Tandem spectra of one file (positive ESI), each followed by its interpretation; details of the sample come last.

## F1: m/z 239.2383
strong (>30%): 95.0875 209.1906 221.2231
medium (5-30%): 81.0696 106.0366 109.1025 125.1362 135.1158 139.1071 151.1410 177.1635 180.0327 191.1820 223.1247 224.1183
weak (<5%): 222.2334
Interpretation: The ion is C16H31O+. This scan alone may not settle the call. Much of the strong signal is not assigned to this ion. RT 453 s.

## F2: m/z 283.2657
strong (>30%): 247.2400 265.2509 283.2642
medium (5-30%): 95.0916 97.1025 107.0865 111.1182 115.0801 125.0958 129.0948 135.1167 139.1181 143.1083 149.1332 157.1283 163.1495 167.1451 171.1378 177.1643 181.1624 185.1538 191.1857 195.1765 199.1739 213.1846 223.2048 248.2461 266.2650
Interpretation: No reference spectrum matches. No confident formula. RT 466 s.

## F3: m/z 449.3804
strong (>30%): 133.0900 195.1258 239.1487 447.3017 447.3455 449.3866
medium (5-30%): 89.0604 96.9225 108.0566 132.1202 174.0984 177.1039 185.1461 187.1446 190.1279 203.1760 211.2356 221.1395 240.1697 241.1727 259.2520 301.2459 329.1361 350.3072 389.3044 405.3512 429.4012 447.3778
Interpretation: The ion is C25H53O6+. This scan alone may not settle the call. Much of the strong signal is not assigned to this ion. RT 467 s.

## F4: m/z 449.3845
strong (>30%): 133.0857 239.1490 [C10H23O6+] 449.3853 [C25H53O6+ (precursor)]
medium (5-30%): 89.0610 177.1113 195.1220 [C8H19O5+] 240.1522 299.2938 [C19H39O2+] 343.3183 [C21H43O3+]
weak (<5%): 85.1016 [C6H13+] 97.1015 [C7H13+] 99.1197 111.1157 113.1325 [C8H17+] 117.0906 [C6H13O2+] 134.0878 141.1623 211.2444 221.1384 241.1503 255.2614 300.3011 405.3578 [C23H49O5+ (loss of C2H4O)]
Interpretation: [M+H]+ of C25H52O6; a weak lead is CCCCCCCCCCCCCCCOCCOCCOCCOCCOCCO or something close to it. RT 462 s.
Ranked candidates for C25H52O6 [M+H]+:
CCCCCCCCCCCCCCCOCCOCCOCCOCCOCCO, p=0.57
not listed, p=0.43

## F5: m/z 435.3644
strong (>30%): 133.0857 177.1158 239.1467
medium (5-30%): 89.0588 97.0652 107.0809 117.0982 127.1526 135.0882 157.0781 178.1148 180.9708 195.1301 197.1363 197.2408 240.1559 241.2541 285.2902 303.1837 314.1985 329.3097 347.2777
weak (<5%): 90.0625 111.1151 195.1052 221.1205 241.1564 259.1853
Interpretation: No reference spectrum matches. No confident formula. Small ions: 107.0809 C3H11N2O2+, 89.0588 C4H9O2+. Possible markers: 89.0588 (polyethylene glycol unit). RT 444 s.

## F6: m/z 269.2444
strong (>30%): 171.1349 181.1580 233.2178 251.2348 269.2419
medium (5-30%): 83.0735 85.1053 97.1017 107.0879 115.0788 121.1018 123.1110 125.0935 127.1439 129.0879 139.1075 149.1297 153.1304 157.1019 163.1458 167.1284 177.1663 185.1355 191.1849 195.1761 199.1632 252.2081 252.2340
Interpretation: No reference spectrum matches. No confident formula. Precursor loses H2O to 251.2348. RT 448 s.

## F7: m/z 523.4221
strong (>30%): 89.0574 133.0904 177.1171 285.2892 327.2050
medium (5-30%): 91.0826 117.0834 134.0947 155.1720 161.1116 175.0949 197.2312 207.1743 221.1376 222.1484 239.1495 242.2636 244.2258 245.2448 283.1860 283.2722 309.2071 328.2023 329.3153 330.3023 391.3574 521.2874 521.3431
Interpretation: Ion formula probably C28H59O8+. This scan alone may not settle the call. Much of the strong signal is not assigned to this ion. RT 443 s.

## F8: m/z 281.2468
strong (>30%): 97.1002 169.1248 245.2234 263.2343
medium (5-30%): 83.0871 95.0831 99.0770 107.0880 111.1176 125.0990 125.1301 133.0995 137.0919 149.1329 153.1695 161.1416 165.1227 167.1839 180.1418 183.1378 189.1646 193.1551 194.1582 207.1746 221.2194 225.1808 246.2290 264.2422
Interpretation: The ion is C18H33O2+. This scan alone may not settle the call. RT 452 s.

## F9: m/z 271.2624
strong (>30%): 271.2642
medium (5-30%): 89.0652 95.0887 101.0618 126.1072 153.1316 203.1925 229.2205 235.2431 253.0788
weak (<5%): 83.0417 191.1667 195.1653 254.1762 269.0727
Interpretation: Ion formula probably C17H35O2+. RT 469 s.

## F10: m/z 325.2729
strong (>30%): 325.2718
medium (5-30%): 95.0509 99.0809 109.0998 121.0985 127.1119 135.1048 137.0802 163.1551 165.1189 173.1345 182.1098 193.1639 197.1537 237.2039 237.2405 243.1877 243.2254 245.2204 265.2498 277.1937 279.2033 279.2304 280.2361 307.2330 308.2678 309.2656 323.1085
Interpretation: Ion formula probably C20H37O3+. RT 449 s.

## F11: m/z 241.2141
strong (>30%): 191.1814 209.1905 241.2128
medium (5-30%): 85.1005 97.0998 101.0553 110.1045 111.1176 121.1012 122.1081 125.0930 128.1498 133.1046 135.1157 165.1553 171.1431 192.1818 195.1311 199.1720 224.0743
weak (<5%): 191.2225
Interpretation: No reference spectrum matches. No confident formula. Small ions: 97.0998 C7H13+, 85.1005 C6H13+. RT 457 s.

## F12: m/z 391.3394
strong (>30%): 195.1232 [C8H19O5+] 391.3397 [C22H47O5+ (precursor)]
medium (5-30%): 85.1032 90.0687 107.0695 [C4H11O3+] 133.0873 177.1050 181.1227 [C11H17O2+] 196.1170 197.1321 241.2505 [C16H33O+] 246.2349 285.2855 389.2542
weak (<5%): 89.0632 97.1034 99.1096 127.1460 178.1236 179.1122 199.2030 245.1008 255.0807 265.2297 303.2994 304.2977 329.3044 [C20H41O3+ (loss of C2H6O2)] 347.2950
Interpretation: Ion C22H47O5+, likely [M+H]+ of C22H46O5; structure open. This scan alone may not settle the call. RT 445 s.
Ranked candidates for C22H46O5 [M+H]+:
2-[2-[2-(2-tetradecoxyethoxy)ethoxy]ethoxy]ethanol, CCCCCCCCCCCCCCOCCOCCOCCOCCO, p=0.47
not listed, p=0.53

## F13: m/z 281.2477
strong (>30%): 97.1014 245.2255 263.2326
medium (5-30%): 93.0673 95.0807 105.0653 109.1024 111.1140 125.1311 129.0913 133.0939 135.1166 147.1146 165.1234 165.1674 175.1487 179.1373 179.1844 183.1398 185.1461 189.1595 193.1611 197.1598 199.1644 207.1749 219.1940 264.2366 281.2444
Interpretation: The ion is C18H33O2+. Much of the strong signal is not assigned to this ion. RT 449 s.

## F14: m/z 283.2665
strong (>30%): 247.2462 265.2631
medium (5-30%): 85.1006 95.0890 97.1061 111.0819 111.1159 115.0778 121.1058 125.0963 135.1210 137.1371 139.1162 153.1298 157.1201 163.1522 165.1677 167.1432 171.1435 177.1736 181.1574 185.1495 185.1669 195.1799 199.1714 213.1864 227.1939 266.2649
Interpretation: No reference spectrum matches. No confident formula. Precursor loses 2 H2O to 247.2462. RT 467 s.

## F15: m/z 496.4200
strong (>30%): 479.3954 [C26H55O7+ (loss of NH3)] 480.4003 496.4232 [C26H58NO7+ (precursor)]
medium (5-30%): 89.0611 133.0854 177.1104 283.1744 [C12H27O7+] 285.2819 481.4109
weak (<5%): 197.2288 286.2820 329.3121
Interpretation: Ion formula probably C26H58NO7+. Another ion of the same compound would help confirm this. RT 441 s.

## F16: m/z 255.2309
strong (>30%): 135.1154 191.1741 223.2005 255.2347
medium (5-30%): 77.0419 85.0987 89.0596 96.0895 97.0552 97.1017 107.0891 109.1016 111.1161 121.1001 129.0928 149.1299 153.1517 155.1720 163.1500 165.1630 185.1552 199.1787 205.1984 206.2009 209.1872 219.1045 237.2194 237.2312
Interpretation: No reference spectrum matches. No confident formula. Precursor loses H2O to 237.2194. Small ions: 111.1161 C8H15+, 109.1016 C8H13+, 97.1017 C7H13+, 89.0596 C4H9O2+. Possible markers: 89.0596 (polyethylene glycol unit). RT 469 s.

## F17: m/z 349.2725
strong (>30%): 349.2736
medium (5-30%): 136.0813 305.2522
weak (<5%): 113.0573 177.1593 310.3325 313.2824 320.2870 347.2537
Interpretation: Ion formula probably C22H37O3+. This scan alone may not settle the call. RT 470 s.

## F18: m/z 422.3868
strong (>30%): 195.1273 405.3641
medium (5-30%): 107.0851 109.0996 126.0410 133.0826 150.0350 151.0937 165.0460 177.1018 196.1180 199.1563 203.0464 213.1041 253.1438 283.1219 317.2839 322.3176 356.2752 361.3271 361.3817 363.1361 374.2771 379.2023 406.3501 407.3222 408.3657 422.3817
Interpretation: Ion formula probably C23H52NO5+. This scan alone may not settle the call. RT 467 s.

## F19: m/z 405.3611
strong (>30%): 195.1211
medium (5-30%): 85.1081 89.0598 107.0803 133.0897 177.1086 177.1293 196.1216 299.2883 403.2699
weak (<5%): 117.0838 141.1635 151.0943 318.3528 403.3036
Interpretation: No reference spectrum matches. No confident formula. Small ions: 107.0803 C3H11N2O2+, 89.0598 C4H9O2+. Possible markers: 89.0598 (polyethylene glycol unit). RT 465 s.

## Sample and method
Organism: Homo sapiens
Mass spectrometer: maXis
Preparation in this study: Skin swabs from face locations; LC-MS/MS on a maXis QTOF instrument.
Treatment: Colgate facial cleanser
Material: facial skin swab
Time: day 1, 4 hours after first use
Study: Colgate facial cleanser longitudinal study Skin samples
